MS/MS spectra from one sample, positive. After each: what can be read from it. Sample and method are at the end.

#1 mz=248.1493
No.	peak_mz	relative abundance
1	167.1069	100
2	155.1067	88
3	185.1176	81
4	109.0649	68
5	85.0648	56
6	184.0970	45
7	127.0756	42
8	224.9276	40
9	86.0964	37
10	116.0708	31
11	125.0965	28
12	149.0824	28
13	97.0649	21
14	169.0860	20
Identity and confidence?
Tentative composition C11H22NO5+. Elutes at 43 s.
Peak assignments: 85.0648 C5H9O+ (loss of C6H13NO4) | 97.0649 C6H9O+ (loss of C5H13NO4) | 109.0649 C7H9O+ (loss of C4H13NO4) | 125.0965 C8H13O+ (loss of C3H9NO4) | 127.0756 C7H11O2+ (loss of C4H11NO3) | 155.1067 C9H15O2+ (loss of C2H7NO3) | 167.1069 C10H15O2+ (loss of CH7NO3) | 169.0860 C9H13O3+ (loss of C2H9NO2) | 184.0970 C9H14NO3+ (loss of C2H8O2) | 185.1176 C10H17O3+ (loss of CH5NO2)

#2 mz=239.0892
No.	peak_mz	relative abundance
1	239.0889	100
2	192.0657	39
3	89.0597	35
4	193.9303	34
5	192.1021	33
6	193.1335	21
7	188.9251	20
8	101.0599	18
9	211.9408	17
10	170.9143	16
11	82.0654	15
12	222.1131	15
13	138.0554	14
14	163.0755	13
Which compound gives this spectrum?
Fragments with one fitting formula: 101.0599 C5H9O2+, 89.0597 C4H9O2+, 82.0654 C5H8N+. Often a marker: 89.0597 (polyethylene glycol unit); isomers are possible. Formula: undetermined. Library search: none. Elutes at 43 s.

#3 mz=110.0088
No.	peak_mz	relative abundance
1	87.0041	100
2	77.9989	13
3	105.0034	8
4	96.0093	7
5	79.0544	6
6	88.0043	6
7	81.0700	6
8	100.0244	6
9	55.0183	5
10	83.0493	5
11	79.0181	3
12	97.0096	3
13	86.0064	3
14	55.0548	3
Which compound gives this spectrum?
Reads as magnesium adduct ion (MgC3H4NO2+). Elutes at 44 s.

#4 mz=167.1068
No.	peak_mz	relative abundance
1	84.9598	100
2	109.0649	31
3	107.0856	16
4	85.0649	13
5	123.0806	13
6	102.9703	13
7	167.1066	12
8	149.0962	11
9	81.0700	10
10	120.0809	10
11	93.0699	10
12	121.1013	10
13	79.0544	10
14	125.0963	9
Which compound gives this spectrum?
Precursor loses H2O to 149.0962, C2H4O2 to 107.0856. Fragments with one fitting formula: 149.0962 C10H13O+, 125.0963 C8H13O+, 123.0806 C8H11O+, 121.1013 C9H13+, 120.0809 C8H10N+, 109.0649 C7H9O+, 107.0856 C8H11+, 93.0699 C7H9+, 85.0649 C5H9O+, 81.0700 C6H9+, 79.0544 C6H7+. Formula: undetermined. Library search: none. Elutes at 44 s.

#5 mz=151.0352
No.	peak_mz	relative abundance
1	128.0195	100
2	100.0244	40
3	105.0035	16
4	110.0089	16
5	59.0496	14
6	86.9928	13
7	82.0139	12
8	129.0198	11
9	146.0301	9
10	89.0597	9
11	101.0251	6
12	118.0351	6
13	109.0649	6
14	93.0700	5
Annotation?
Reads as magnesium adduct ion (MgC5H7N2O2+). Elutes at 46 s.

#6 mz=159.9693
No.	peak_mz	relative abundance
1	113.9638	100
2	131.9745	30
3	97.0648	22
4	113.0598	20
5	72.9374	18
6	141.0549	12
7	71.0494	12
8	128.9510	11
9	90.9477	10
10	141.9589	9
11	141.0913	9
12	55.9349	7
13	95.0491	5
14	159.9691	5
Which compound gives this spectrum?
Likely inorganic or metal-containing ion. Elutes at 48 s.

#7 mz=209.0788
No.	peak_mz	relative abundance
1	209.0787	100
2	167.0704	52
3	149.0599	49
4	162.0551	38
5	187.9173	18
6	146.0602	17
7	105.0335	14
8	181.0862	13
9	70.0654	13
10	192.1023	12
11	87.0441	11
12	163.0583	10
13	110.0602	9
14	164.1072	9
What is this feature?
Fragments with one fitting formula: 167.0704 C9H11O3+, 87.0441 C4H7O2+, 70.0654 C4H8N+. Often a marker: 70.0654 (proline immonium); isomers are possible. Formula: undetermined. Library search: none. Elutes at 49 s.

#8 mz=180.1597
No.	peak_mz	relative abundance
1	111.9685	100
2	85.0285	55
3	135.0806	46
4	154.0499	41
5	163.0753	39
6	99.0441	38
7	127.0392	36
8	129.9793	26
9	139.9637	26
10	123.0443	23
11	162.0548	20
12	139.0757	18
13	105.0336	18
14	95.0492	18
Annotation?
Likely inorganic or metal-containing ion. This scan alone may not settle the call. Elutes at 50 s.

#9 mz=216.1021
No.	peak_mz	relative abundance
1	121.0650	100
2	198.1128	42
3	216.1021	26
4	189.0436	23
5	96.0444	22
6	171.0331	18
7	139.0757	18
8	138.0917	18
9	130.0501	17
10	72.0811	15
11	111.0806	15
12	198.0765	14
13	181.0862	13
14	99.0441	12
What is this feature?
Tentative composition C13H14NO2+. Elutes at 50 s.
Peak assignments: 96.0444 C5H6NO+ (loss of C8H8O) | 99.0441 C5H7O2+ (loss of C8H7N) | 111.0806 C7H11O+ (loss of C6H3NO) | 121.0650 C8H9O+ (loss of C5H5NO) | 139.0757 C8H11O2+ (loss of C5H3N) | 216.1021 C13H14NO2+ (precursor)

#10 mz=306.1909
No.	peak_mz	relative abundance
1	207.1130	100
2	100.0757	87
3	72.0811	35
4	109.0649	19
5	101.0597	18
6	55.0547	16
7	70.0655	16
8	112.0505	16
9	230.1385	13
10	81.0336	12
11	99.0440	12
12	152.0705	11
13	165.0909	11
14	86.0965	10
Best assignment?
Tentative composition C14H28NO6+. Elutes at 50 s.
Possible structures for C14H27NO6 [M+H]+ (probability): amiprilose, CN(C)CCCOC1C(C(O)CO)OC2OC(C)(C)OC21 0.16 | something else 0.84
Peak assignments: 55.0547 C4H7+ | 70.0655 C4H8N+ | 72.0811 C4H10N+ | 81.0336 C5H5O+ | 86.0965 C5H12N+ | 99.0440 C5H7O2+ | 100.0757 C5H10NO+ | 101.0597 C5H9O2+ | 109.0649 C7H9O+ (loss of C7H19NO5) | 152.0705 C8H10NO2+ (loss of C6H18O4) | 165.0909 C10H13O2+ (loss of C4H15NO4) | 230.1385 C11H20NO4+ (loss of C3H8O2)

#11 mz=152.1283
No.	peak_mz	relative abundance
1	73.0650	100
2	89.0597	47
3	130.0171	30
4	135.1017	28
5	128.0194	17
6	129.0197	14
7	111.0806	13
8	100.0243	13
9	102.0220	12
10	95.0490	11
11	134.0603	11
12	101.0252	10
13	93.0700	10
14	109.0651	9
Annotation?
Tentatively 2-(2-Ethoxyethoxy)ethanol, CCOCCOCCO (C6H14O3, [M+NH4]+). Elutes at 51 s.
Possible structures for C6H14O3 [M+NH4]+ (probability): 2-(2-Ethoxyethoxy)ethanol, CCOCCOCCO 0.69 | something else 0.31
Peak assignments: 73.0650 C4H9O+ (loss of C2H9NO2) | 89.0597 C4H9O2+ (loss of C2H9NO) | 135.1017 C6H15O3+ (loss of NH3)

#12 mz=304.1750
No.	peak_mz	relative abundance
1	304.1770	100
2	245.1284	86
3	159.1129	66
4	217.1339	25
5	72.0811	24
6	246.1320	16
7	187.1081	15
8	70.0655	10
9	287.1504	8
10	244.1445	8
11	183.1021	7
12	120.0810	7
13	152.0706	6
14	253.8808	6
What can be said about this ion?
Likely formula C15H21N5O2 ([M+H]+, ion C15H22N5O2+). Elutes at 51 s.
Possible structures for C15H21N5O2 [M+H]+ (probability): N=C(N)NCCCC1NC(=O)C(Cc2ccccc2)NC1=O 0.15 | something else 0.85
Peak assignments: 70.0655 C4H8N+ | 72.0811 C4H10N+ | 120.0810 C8H10N+ (loss of C7H12N4O2) | 152.0706 C8H10NO2+ (loss of C7H12N4) | 159.1129 C7H15N2O2+ (loss of C8H7N3) | 217.1339 C13H17N2O+ (loss of C2H5N3O) | 244.1445 C14H18N3O+ (loss of CH4N2O) | 245.1284 C14H17N2O2+ (loss of CH5N3) | 287.1504 C15H19N4O2+ (loss of NH3) | 304.1770 C15H22N5O2+ (precursor)

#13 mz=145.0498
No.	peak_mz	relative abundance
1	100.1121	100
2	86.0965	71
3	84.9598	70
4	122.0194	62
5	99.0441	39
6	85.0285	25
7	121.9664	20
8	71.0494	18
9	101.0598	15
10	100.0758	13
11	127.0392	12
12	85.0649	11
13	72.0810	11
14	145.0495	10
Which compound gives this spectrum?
Precursor loses CO2 to 101.0598, CH2O2 to 99.0441, C2H4O2 to 85.0285, C2H2O3 to 71.0494. Fragments with one fitting formula: 127.0392 C6H7O3+, 101.0598 C5H9O2+, 99.0441 C5H7O2+, 85.0649 C5H9O+, 85.0285 C4H5O2+, 71.0494 C4H7O+. Formula: undetermined. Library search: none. Elutes at 51 s.

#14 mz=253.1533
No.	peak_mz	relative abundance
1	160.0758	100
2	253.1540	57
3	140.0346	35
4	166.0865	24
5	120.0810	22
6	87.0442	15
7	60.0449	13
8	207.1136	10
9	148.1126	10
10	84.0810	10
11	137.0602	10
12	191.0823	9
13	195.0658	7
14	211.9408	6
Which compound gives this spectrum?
Fragments with one fitting formula: 166.0865 C9H12NO2+, 148.1126 C10H14N+, 140.0346 C6H6NO3+, 137.0602 C8H9O2+, 120.0810 C8H10N+, 87.0442 C4H7O2+, 84.0810 C5H10N+. Often a marker: 120.0810 (phenylalanine immonium); isomers are possible. Formula: undetermined. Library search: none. Elutes at 52 s.

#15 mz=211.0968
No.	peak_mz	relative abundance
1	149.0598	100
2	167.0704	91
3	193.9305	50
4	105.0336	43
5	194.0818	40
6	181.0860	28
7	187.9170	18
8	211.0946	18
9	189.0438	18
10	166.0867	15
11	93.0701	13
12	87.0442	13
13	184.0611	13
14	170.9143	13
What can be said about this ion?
Likely formula C11H14O4 ([M+H]+, ion C11H15O4+). Elutes at 52 s.
Peak assignments: 87.0442 C4H7O2+ (loss of C7H8O2) | 93.0701 C7H9+ (loss of C4H6O4) | 105.0336 C7H5O+ (loss of C4H10O3) | 149.0598 C9H9O2+ (loss of C2H6O2) | 167.0704 C9H11O3+ (loss of C2H4O) | 181.0860 C10H13O3+ (loss of CH2O) | 211.0946 C11H15O4+ (precursor)

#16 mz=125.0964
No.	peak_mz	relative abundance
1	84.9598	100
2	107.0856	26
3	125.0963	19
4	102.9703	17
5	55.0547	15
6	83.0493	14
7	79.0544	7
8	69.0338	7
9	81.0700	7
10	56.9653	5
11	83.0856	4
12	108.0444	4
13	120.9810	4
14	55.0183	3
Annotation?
Likely formula C8H12O ([M+H]+, ion C8H13O+). Much of the strong signal is not assigned to this ion. Elutes at 53 s.

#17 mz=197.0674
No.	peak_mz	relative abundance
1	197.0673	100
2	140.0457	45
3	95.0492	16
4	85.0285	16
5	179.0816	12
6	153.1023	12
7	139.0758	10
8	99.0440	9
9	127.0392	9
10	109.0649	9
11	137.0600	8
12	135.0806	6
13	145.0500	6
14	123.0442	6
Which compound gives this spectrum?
Fragments with one fitting formula: 145.0500 C6H9O4+, 140.0457 C5H6N3O2+, 139.0758 C8H11O2+, 137.0600 C8H9O2+, 127.0392 C6H7O3+, 123.0442 C7H7O2+, 95.0492 C6H7O+. Ranked ion formulas (unconfirmed): C7H9N4O3+, score 0.10. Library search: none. Elutes at 53 s.

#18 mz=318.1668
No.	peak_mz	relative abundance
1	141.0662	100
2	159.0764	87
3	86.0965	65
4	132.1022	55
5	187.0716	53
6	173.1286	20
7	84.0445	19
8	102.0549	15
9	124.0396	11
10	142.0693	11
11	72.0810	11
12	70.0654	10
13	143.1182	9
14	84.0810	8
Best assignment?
Tentatively Gly-Glu-Leu, CC(C)CC(NC(=O)C(CCC(=O)O)NC(=O)CN)C(=O)O or a related isomer (C13H23N3O6, [M+H]+). Class: Carboxylic acids and derivatives. Elutes at 53 s.
Possible structures for C13H23N3O6 [M+H]+ (probability): Gly-Glu-Leu, CC(C)CC(NC(=O)C(CCC(=O)O)NC(=O)CN)C(=O)O 0.33 | Gly-Glu-Ile, CCC(C)C(NC(=O)C(CCC(=O)O)NC(=O)CN)C(=O)O 0.09 | something else 0.58
Peak assignments: 70.0654 C4H8N+ | 72.0810 C4H10N+ | 84.0445 C4H6NO+ | 84.0810 C5H10N+ | 86.0965 C5H12N+ | 102.0549 C4H8NO2+ | 124.0396 C6H6NO2+ (loss of C7H18N2O4) | 132.1022 C6H14NO2+ (loss of C7H10N2O4) | 141.0662 C6H9N2O2+ (loss of C7H15NO4) | 143.1182 C7H15N2O+ (loss of C6H9NO5) | 159.0764 C6H11N2O3+ (loss of C7H13NO3) | 173.1286 C8H17N2O2+ (loss of C5H7NO4) | 187.0716 C7H11N2O4+ (loss of C6H13NO2)

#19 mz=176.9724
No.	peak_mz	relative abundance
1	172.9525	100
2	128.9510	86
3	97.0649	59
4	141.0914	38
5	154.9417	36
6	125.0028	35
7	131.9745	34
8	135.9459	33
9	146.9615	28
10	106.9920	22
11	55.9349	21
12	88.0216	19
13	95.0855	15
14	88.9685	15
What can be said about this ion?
Likely inorganic or metal-containing ion. Elutes at 54 s.

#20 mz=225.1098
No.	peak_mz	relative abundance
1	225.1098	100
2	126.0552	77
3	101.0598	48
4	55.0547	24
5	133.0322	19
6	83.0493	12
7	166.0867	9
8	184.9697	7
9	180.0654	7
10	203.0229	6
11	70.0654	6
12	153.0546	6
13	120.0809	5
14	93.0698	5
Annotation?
Tentative composition C10H18NaO4+. This scan alone may not settle the call. Elutes at 54 s.

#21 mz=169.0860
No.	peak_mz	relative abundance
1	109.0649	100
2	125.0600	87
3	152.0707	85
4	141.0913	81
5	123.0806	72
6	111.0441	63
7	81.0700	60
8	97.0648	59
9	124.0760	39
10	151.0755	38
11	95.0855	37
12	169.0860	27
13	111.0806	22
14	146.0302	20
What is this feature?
Likely formula C9H12O3 ([M+H]+, ion C9H13O3+). Elutes at 54 s.
Peak assignments: 81.0700 C6H9+ (loss of C3H4O3) | 95.0855 C7H11+ (loss of C2H2O3) | 97.0648 C6H9O+ (loss of C3H4O2) | 109.0649 C7H9O+ (loss of C2H4O2) | 111.0441 C6H7O2+ (loss of C3H6O) | 111.0806 C7H11O+ (loss of C2H2O2) | 123.0806 C8H11O+ (loss of CH2O2) | 125.0600 C7H9O2+ (loss of C2H4O) | 141.0913 C8H13O2+ (loss of CO) | 151.0755 C9H11O2+ (loss of H2O) | 169.0860 C9H13O3+ (precursor)

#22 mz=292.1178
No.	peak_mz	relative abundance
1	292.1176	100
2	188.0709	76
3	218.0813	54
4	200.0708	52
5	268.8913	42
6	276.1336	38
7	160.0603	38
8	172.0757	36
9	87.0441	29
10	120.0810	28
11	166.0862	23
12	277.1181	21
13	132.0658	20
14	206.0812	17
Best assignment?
Tentative composition C15H18NO5+. Elutes at 55 s.
Possible structures for C15H17NO5 [M+H]+ (probability): COC(=O)C1=C(C)NC(C)=C(C(=O)OC)C1c1ccco1 0.15 | CCOC(=O)C(O)C(O)c1ccc2[nH]c(C)cc(=O)c2c1 0.06 | something else 0.79
Peak assignments: 87.0441 C4H7O2+ | 120.0810 C8H10N+ (loss of C7H8O5) | 132.0658 C5H10NO3+ (loss of C10H8O2) | 160.0603 C6H10NO4+ (loss of C9H8O) | 166.0862 C9H12NO2+ (loss of C6H6O3) | 172.0757 C11H10NO+ (loss of C4H8O4) | 188.0709 C11H10NO2+ (loss of C4H8O3) | 200.0708 C12H10NO2+ (loss of C3H8O3) | 206.0812 C11H12NO3+ (loss of C4H6O2) | 218.0813 C12H12NO3+ (loss of C3H6O2) | 292.1176 C15H18NO5+ (precursor)

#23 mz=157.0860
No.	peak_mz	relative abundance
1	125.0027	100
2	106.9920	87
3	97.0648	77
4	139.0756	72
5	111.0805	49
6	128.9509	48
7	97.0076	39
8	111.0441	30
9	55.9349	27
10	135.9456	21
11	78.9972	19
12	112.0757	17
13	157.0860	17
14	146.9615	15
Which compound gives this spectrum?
Likely formula C8H12O3 ([M+H]+, ion C8H13O3+). Much of the strong signal is not assigned to this ion. Elutes at 55 s.

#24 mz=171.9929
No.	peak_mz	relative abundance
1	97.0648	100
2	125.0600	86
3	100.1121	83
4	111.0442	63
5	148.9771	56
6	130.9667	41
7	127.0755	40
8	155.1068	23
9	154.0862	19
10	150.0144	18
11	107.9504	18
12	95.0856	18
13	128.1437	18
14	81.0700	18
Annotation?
Reads as iron adduct ion (FeC4H8N2O2+). This scan alone may not settle the call. Elutes at 55 s.

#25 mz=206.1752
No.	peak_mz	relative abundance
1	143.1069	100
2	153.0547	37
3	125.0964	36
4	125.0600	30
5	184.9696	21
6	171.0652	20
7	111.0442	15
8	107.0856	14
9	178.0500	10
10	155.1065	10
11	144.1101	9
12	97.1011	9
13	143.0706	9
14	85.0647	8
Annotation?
Likely formula C10H20O3 ([M+NH4]+, ion C10H24NO3+). Elutes at 56 s.
Peak assignments: 85.0647 C5H9O+ (loss of C5H15NO2) | 97.1011 C7H13+ (loss of C3H11NO3) | 107.0856 C8H11+ (loss of C2H13NO3) | 125.0964 C8H13O+ (loss of C2H11NO2) | 143.1069 C8H15O2+ (loss of C2H9NO)

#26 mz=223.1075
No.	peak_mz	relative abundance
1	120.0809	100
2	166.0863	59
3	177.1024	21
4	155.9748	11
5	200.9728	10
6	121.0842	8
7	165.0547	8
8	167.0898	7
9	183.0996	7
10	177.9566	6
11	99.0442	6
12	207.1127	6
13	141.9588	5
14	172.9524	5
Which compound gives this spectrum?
Likely Glycyl-phenylalanine, NCC(=O)NC(Cc1ccccc1)C(=O)O or a close isomer (C11H14N2O3, [M+H]+). Elutes at 56 s.
Possible structures for C11H14N2O3 [M+H]+ (probability): Glycyl-phenylalanine, NCC(=O)NC(Cc1ccccc1)C(=O)O 0.87 | something else 0.13
Peak assignments: 99.0442 C5H7O2+ (loss of C6H8N2O) | 120.0809 C8H10N+ (loss of C3H5NO3) | 165.0547 C9H9O3+ (loss of C2H6N2) | 166.0863 C9H12NO2+ (loss of C2H3NO) | 177.1024 C10H13N2O+ (loss of CH2O2)

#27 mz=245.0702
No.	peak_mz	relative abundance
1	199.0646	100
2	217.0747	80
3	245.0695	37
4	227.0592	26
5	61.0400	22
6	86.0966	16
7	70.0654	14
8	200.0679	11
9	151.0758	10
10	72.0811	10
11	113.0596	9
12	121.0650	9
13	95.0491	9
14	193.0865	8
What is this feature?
Likely formula C8H12N4O3S ([M+H]+, ion C8H13N4O3S+). Elutes at 56 s.
Possible structures for C8H12N4O3S [M+H]+ (probability): CSc1nnc(C(C)(C)C(=O)O)c(=O)n1N (in silico) 0.11 | something else 0.89
Peak assignments: 70.0654 C4H8N+ (loss of C4H5N3O3S) | 72.0811 C4H10N+ (loss of C4H3N3O3S) | 86.0966 C5H12N+ (loss of C3HN3O3S) | 95.0491 C6H7O+ (loss of C2H6N4O2S) | 113.0596 C6H9O2+ (loss of C2H4N4OS) | 199.0646 C7H11N4OS+ (loss of CH2O2) | 217.0747 C7H13N4O2S+ (loss of CO) | 227.0592 C8H11N4O2S+ (loss of H2O) | 245.0695 C8H13N4O3S+ (precursor)

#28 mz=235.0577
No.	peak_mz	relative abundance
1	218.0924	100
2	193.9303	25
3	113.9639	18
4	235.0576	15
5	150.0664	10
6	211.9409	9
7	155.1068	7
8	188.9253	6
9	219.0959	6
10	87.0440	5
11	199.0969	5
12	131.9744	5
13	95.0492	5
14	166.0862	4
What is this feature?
Likely inorganic or metal-containing ion. This scan alone may not settle the call. Elutes at 57 s.

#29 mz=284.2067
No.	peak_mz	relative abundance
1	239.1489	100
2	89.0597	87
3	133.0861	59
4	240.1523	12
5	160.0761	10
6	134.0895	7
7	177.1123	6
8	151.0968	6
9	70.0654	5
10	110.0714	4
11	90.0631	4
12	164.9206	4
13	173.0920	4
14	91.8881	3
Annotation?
Tentatively 3,6,9,12,15-Pentaoxaheptadecan-1-ol, CCOCCOCCOCCOCCOCCO (C12H26O6, [M+NH4]+). Elutes at 58 s.
Possible structures for C12H26O6 [M+NH4]+ (probability): 3,6,9,12,15-Pentaoxaheptadecan-1-ol, CCOCCOCCOCCOCCOCCO 0.54 | something else 0.46
Peak assignments: 89.0597 C4H9O2+ (loss of C8H21NO4) | 133.0861 C6H13O3+ (loss of C6H17NO3) | 151.0968 C6H15O4+ (loss of C6H15NO2) | 239.1489 C10H23O6+ (loss of C2H7N)
